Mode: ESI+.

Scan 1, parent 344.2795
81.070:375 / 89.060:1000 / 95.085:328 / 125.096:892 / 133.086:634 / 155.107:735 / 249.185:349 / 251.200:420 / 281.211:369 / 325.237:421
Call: Likely formula C19H34O4 ([M+NH4]+, ion C19H38NO4+). Estimated probability 0.87. RT = 4.0 min.
Peak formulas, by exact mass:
- 81.070 C6H9+
- 95.085 C7H11+
- 125.096 C8H13O+
- 155.107 C9H15O2+
- 249.185 C16H25O2+ loss of C3H13NO2
- 251.200 C16H27O2+ loss of C3H11NO2
- 281.211 C17H29O3+ loss of C2H9NO

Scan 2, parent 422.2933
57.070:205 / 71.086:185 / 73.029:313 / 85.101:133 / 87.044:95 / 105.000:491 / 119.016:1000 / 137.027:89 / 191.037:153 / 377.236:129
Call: Likely formula C21H40O5S ([M+NH4]+, ion C21H44NO5S+). Estimated probability 0.86. RT = 4.9 min.
Peak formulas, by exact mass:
- 57.070 C4H9+
- 71.086 C5H11+
- 73.029 C3H5O2+
- 85.101 C6H13+
- 87.044 C4H7O2+
- 105.000 C3H5O2S+
- 119.016 C4H7O2S+
- 137.027 C4H9O3S+
- 191.037 C7H11O4S+
- 377.236 C19H37O5S+ loss of C2H7N

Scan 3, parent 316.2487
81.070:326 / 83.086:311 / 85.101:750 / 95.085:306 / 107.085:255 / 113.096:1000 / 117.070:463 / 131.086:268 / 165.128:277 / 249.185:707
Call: Likely formula C17H30O4 ([M+NH4]+, ion C17H34NO4+). A better scan would help confirm this. Estimated probability 0.86. RT = 4.7 min.
Peak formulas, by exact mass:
- 81.070 C6H9+
- 83.086 C6H11+
- 85.101 C6H13+
- 95.085 C7H11+
- 107.085 C8H11+
- 113.096 C7H13O+
- 117.070 C9H9+
- 131.086 C10H11+
- 165.128 C11H17O+
- 249.185 C16H25O2+ loss of CH9NO2

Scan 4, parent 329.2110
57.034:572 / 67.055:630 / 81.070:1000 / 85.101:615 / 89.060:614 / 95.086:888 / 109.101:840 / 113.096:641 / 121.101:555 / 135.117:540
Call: Ion formula probably C21H29O3+. Estimated probability 0.57. RT = 4.1 min.
Peak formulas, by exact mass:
- 57.034 C3H5O+
- 67.055 C5H7+
- 81.070 C6H9+
- 85.101 C6H13+
- 95.086 C7H11+
- 109.101 C8H13+
- 113.096 C7H13O+
- 121.101 C9H13+
- 135.117 C10H15+

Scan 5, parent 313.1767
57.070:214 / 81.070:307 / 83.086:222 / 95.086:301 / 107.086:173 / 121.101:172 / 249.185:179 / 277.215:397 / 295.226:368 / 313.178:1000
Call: Ion formula probably C18H26NaO3+. This ion alone may not settle the call. Estimated probability 0.89. RT = 4.1 min.
Peak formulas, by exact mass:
- 57.070 C4H9+
- 81.070 C6H9+
- 83.086 C6H11+
- 95.086 C7H11+
- 107.086 C8H11+
- 121.101 C9H13+
- 249.185 C16H25O2+ loss of C2HNaO
- 313.178 precursor

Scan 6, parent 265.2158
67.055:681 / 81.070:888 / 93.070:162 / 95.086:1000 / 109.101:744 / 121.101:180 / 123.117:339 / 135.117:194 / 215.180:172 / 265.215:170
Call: A weak lead: FA 16:3 methyl ester, C17H28O2, [M+H]+. Estimated probability 0.59. RT = 4.6 min.
Peak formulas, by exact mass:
- 67.055 C5H7+
- 81.070 C6H9+
- 93.070 C7H9+
- 95.086 C7H11+
- 109.101 C8H13+
- 121.101 C9H13+
- 123.117 C9H15+
- 135.117 C10H15+
- 215.180 C16H23+ loss of CH6O2
- 265.215 precursor

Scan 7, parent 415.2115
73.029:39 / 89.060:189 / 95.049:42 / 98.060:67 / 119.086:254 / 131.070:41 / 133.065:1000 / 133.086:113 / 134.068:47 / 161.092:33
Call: Tentatively Dimethyldibenzylidene sorbitol, Cc1ccc(C2OC3COC(c4ccc(C)c(C)c4)OC3C(C(O)CO)O2)cc1C or a related isomer (C24H30O6, [M+H]+). Estimated probability 0.59. RT = 4.2 min.
Possible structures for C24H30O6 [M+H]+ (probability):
- Dimethyldibenzylidene sorbitol, Cc1ccc(C2OC3COC(c4ccc(C)c(C)c4)OC3C(C(O)CO)O2)cc1C: 0.32
- CCc1ccc(C2OC3COC(c4ccc(CC)cc4)OC3C(C(O)CO)O2)cc1: 0.08
- Cc1ccc(C2OC3COC(c4ccc(C)cc4C)OC3C(C(O)CO)O2)c(C)c1: 0.06
- Cc1cc(C)cc(C2OC3COC(c4cc(C)cc(C)c4)OC3C(C(O)CO)O2)c1: 0.05
- Cc1ccc(C2OCC(C(O)C(O)C3COC(c4ccc(C)c(C)c4)O3)O2)cc1C: 0.04
- something else: 0.45
Peak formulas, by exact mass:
- 95.049 C6H7O+
- 119.086 C9H11+
- 131.070 C6H11O3+
- 133.065 C9H9O+

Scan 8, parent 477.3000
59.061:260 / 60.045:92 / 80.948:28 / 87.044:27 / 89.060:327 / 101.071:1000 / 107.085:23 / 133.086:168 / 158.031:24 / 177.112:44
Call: By mass alone: 133.086 C6H13O3+, 101.071 C4H9N2O+, 89.060 C4H9O2+, 60.045 C2H6NO+, 59.061 C2H7N2+. Commonly read as 133.086 (polyethylene glycol unit), 89.060 (polyethylene glycol unit), though other structures fit. No formula scored well. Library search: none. RT = 4.9 min

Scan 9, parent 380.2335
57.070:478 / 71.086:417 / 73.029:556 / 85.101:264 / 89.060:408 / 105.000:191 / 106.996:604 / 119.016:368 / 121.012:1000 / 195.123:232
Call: By mass alone: 89.060 C4H9O2+, 85.101 C6H13+, 73.029 C3H5O2+, 71.086 C5H11+, 57.070 C4H9+. Commonly read as 89.060 (polyethylene glycol unit), though other structures fit. No formula scored well. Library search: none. RT = 4.9 min

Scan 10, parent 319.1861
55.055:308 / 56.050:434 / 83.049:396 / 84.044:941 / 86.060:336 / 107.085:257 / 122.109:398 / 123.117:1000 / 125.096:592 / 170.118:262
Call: Likely formula C14H23NO6 ([M+NH4]+, ion C14H27N2O6+). This ion alone may not settle the call. Estimated probability 0.79. RT = 3.9 min.
Peak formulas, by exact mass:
- 55.055 C4H7+
- 56.050 C3H6N+
- 83.049 C5H7O+
- 84.044 C4H6NO+
- 86.060 C4H8NO+
- 107.085 C8H11+
- 123.117 C9H15+
- 125.096 C8H13O+
- 170.118 C9H16NO2+

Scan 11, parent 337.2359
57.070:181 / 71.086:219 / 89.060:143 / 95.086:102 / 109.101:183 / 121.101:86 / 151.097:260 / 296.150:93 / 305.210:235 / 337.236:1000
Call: Ion formula probably C20H33O4+. Estimated probability 0.54. RT = 4.7 min.
Peak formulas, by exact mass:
- 57.070 C4H9+
- 71.086 C5H11+
- 95.086 C7H11+
- 109.101 C8H13+
- 121.101 C9H13+
- 151.097 C6H15O4+
- 305.210 C19H29O3+ loss of CH4O
- 337.236 precursor

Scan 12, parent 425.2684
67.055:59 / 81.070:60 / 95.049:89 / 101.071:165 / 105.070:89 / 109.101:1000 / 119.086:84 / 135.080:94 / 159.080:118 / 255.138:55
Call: Tentatively Apo-10a(2)-fucoxanthinal, CC(C=CC=O)=CC=CC=C(C)C=CC=C(C)C(=O)CC12OC1(C)CC(O)CC2(C)C or a related isomer (C27H36O4, [M+H]+). Estimated probability 0.51. RT = 4.2 min.
Possible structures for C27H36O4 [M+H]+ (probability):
- Apo-10a(2)-fucoxanthinal, CC(C=CC=O)=CC=CC=C(C)C=CC=C(C)C(=O)CC12OC1(C)CC(O)CC2(C)C: 0.40
- CC(C=CC=O)=CC=CC=C(C)C=CC=C(C)C(=O)CC(=O)C1(C)CC(O)CC1(C)C (in silico): 0.05
- something else: 0.55
Peak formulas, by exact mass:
- 67.055 C5H7+
- 81.070 C6H9+
- 95.049 C6H7O+
- 105.070 C8H9+
- 109.101 C8H13+
- 119.086 C9H11+
- 135.080 C9H11O+
- 159.080 C11H11O+
- 255.138 C17H19O2+

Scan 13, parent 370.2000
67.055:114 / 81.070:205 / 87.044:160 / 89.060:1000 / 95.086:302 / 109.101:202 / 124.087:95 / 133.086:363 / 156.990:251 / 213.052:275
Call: Ion formula probably C22H28NO4+. A better scan would help confirm this. Estimated probability 0.78. RT = 4.4 min.
Peak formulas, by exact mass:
- 67.055 C5H7+
- 81.070 C6H9+
- 87.044 C4H7O2+
- 95.086 C7H11+
- 109.101 C8H13+

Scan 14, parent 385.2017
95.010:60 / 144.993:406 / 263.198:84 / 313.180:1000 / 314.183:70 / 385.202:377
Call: Ion formula probably C18H34NaO5S+. Estimated probability 0.71. RT = 4.5 min.
Possible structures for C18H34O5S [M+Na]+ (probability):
- CCCCCCCCCCCCOC(=O)CCS(=O)CCC(=O)O (in silico): 0.13
- something else: 0.87
Peak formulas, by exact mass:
- 95.010 C3H4NaO2+
- 144.993 C3H6NaO3S+
- 263.198 C15H28NaO2+
- 313.180 C15H30NaO3S+ loss of C3H4O2
- 385.202 precursor

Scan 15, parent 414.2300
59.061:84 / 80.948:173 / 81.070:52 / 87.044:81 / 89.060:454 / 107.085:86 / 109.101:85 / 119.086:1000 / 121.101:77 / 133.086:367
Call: By mass alone: 133.086 C6H13O3+, 121.101 C9H13+, 119.086 C9H11+, 109.101 C8H13+, 107.085 C8H11+, 89.060 C4H9O2+, 87.044 C4H7O2+, 81.070 C6H9+, 59.061 C2H7N2+. Commonly read as 133.086 (polyethylene glycol unit), 89.060 (polyethylene glycol unit), though other structures fit. Formula candidates: C21H36NO5S+, score 0.33. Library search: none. RT = 4.6 min

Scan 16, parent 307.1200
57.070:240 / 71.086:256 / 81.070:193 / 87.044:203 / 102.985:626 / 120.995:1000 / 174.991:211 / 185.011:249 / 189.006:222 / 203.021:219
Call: By mass alone: 87.044 C4H7O2+, 81.070 C6H9+, 71.086 C5H11+, 57.070 C4H9+. No formula scored well. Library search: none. RT = 4.7 min

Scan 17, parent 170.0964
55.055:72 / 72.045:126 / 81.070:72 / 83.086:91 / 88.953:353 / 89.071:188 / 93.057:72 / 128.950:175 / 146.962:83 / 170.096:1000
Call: Ion formula probably C12H12N+. RT = 4.0 min

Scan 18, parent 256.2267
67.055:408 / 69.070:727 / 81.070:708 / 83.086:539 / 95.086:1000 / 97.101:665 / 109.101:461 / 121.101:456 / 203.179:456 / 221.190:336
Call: Likely formula C15H26O2 ([M+NH4]+, ion C15H30NO2+). Estimated probability 0.88. RT = 3.8 min.
Peak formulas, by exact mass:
- 67.055 C5H7+
- 69.070 C5H9+
- 81.070 C6H9+
- 83.086 C6H11+
- 95.086 C7H11+
- 97.101 C7H13+
- 109.101 C8H13+
- 121.101 C9H13+
- 203.179 C15H23+ loss of 2 H2O + NH3
- 221.190 C15H25O+ loss of H2O + NH3

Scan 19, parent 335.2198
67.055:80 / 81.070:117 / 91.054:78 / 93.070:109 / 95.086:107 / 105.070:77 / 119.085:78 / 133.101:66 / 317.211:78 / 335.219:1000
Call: Ion formula probably C18H32NaO4+. Estimated probability 0.64. RT = 4.0 min.
Peak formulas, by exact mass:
- 67.055 C5H7+
- 81.070 C6H9+
- 91.054 C7H7+
- 93.070 C7H9+
- 95.086 C7H11+
- 105.070 C8H9+
- 119.085 C9H11+
- 133.101 C10H13+
- 335.219 precursor

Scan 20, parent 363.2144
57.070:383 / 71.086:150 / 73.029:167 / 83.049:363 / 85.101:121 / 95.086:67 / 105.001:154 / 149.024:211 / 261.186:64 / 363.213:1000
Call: Ion formula probably C19H32NaO5+. This ion alone may not settle the call. Estimated probability 0.85. RT = 4.7 min.
Peak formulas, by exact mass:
- 57.070 C4H9+
- 71.086 C5H11+
- 73.029 C3H5O2+
- 83.049 C5H7O+
- 85.101 C6H13+
- 95.086 C7H11+
- 149.024 C8H5O3+
- 363.213 precursor

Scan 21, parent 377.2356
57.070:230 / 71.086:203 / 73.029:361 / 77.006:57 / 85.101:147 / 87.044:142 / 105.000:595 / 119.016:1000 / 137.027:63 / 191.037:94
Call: Likely formula C19H36O5S ([M+H]+, ion C19H37O5S+). Estimated probability 0.89. RT = 4.9 min.
Peak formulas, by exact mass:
- 57.070 C4H9+
- 71.086 C5H11+
- 73.029 C3H5O2+
- 77.006 C2H5OS+
- 85.101 C6H13+
- 87.044 C4H7O2+
- 105.000 C3H5O2S+
- 119.016 C4H7O2S+
- 137.027 C4H9O3S+
- 191.037 C7H11O4S+

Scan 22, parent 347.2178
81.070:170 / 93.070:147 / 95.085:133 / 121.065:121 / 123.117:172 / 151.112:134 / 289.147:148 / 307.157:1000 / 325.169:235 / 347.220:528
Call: Ion formula probably C19H32NaO4+. A better scan would help confirm this. RT = 3.9 min

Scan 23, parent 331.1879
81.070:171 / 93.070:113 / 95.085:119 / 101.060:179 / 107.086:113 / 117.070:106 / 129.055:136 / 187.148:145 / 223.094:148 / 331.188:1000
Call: Likely formula C18H28O4 ([M+Na]+, ion C18H28NaO4+). A better scan would help confirm this. Estimated probability 0.84. RT = 3.9 min.
Peak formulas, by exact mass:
- 81.070 C6H9+
- 93.070 C7H9+
- 95.085 C7H11+
- 101.060 C5H9O2+
- 107.086 C8H11+
- 117.070 C9H9+
- 129.055 C6H9O3+
- 187.148 C14H19+
- 223.094 C10H16NaO4+
- 331.188 precursor

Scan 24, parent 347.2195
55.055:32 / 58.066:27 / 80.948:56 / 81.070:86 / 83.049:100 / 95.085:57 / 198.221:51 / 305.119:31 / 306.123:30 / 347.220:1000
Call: Ion formula probably C19H32NaO4+. Estimated probability 0.53. RT = 4.7 min.
Peak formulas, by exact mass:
- 55.055 C4H7+
- 81.070 C6H9+
- 83.049 C5H7O+
- 95.085 C7H11+
- 347.220 precursor

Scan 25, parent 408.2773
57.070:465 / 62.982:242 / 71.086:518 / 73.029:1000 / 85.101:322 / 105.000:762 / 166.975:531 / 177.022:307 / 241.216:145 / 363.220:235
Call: Ion formula probably C20H42NO5S+. Estimated probability 0.72. RT = 4.5 min.
Peak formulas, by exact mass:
- 57.070 C4H9+
- 71.086 C5H11+
- 73.029 C3H5O2+
- 85.101 C6H13+
- 105.000 C3H5O2S+
- 177.022 C6H9O4S+
- 241.216 C15H29O2+
- 363.220 C18H35O5S+ loss of C2H7N

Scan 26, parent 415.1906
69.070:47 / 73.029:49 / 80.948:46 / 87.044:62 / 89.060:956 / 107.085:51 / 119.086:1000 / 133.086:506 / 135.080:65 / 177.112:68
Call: By mass alone: 135.080 C9H11O+, 133.086 C6H13O3+, 119.086 C9H11+, 107.085 C8H11+, 89.060 C4H9O2+, 87.044 C4H7O2+. Commonly read as 133.086 (polyethylene glycol unit), 89.060 (polyethylene glycol unit), though other structures fit. No formula scored well. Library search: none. RT = 4.9 min

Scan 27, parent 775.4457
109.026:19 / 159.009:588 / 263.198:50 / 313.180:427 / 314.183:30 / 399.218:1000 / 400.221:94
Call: Ion formula probably C38H72NaO10S2+. This ion alone may not settle the call. Estimated probability 0.61. RT = 4.9 min.
Peak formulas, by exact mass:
- 159.009 C4H8NaO3S+
- 263.198 C15H28NaO2+

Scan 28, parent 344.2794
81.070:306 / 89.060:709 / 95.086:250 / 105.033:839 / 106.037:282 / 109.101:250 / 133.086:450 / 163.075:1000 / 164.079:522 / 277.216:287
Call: Likely formula C19H34O4 ([M+NH4]+, ion C19H38NO4+). Estimated probability 0.84. RT = 4.5 min.
Peak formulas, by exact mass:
- 81.070 C6H9+
- 95.086 C7H11+
- 105.033 C7H5O+
- 109.101 C8H13+
- 163.075 C10H11O2+
- 277.216 C18H29O2+ loss of CH9NO2

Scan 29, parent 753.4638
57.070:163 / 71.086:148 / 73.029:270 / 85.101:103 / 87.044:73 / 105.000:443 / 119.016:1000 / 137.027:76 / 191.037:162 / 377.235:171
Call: By mass alone: 87.044 C4H7O2+, 85.101 C6H13+, 73.029 C3H5O2+, 71.086 C5H11+, 57.070 C4H9+. No formula scored well. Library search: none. RT = 4.9 min

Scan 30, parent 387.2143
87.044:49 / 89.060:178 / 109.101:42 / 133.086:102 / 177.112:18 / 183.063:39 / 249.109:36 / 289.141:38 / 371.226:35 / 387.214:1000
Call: Ion formula probably C21H32NaO5+. Estimated probability 0.59. RT = 4.0 min.
Peak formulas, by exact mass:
- 87.044 C4H7O2+
- 109.101 C8H13+
- 183.063 C7H12NaO4+
- 249.109 C12H18NaO4+
- 289.141 C15H22NaO4+ loss of C6H10O
- 387.214 precursor

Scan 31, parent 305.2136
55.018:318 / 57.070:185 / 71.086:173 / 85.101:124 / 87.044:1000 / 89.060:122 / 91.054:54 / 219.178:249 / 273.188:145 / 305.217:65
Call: Losses from the precursor: CH4O to 273.188. Formula candidates: C16H33O3S+, score 0.64. Top candidate: [M+H]+ of C16H32O3S. If C16H33O3S+: assigned ions: 273.188 C15H29O2S+, 219.178 C12H27OS+, 91.054 C7H7+, 87.044 C4H7O2+, 85.101 C6H13+, 71.086 C5H11+, 57.070 C4H9+, 55.018 C3H3O+. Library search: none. RT = 4.7 min

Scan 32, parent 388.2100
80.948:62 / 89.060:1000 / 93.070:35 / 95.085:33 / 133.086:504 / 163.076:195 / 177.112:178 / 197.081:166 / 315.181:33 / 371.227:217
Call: Ion formula probably C22H30NO5+. Estimated probability 0.64. RT = 4.5 min.
Peak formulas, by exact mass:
- 163.076 C10H11O2+
- 197.081 C10H13O4+

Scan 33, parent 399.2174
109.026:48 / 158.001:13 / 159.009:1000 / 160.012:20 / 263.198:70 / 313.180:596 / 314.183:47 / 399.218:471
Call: Ion formula probably C19H36NaO5S+. Estimated probability 0.71. RT = 4.9 min.
Peak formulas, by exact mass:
- 109.026 C4H6NaO2+
- 159.009 C4H8NaO3S+
- 263.198 C15H28NaO2+
- 313.180 C15H30NaO3S+ loss of C4H6O2
- 399.218 precursor

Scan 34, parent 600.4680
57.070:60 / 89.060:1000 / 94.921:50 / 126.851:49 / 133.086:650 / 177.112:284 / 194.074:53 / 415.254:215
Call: Likely Polidocanol, CCCCCCCCCCCCOCCOCCOCCOCCOCCOCCOCCOCCOCCO or a close isomer (C30H62O10, [M+NH4]+). Estimated probability 0.71. RT = 4.8 min.
Possible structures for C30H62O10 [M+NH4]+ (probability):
- Polidocanol, CCCCCCCCCCCCOCCOCCOCCOCCOCCOCCOCCOCCOCCO: 0.71
- something else: 0.29
Peak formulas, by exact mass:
- 57.070 C4H9+
- 89.060 C4H9O2+
- 133.086 C6H13O3+
- 177.112 C8H17O4+
- 415.254 C18H39O10+

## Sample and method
Source given for the study: environmental samples
Instrument: Q Exactive
Preparation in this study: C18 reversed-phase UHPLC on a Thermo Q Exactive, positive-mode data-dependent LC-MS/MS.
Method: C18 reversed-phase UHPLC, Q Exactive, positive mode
Dataset: EMP 500 Metabolomics
Tags: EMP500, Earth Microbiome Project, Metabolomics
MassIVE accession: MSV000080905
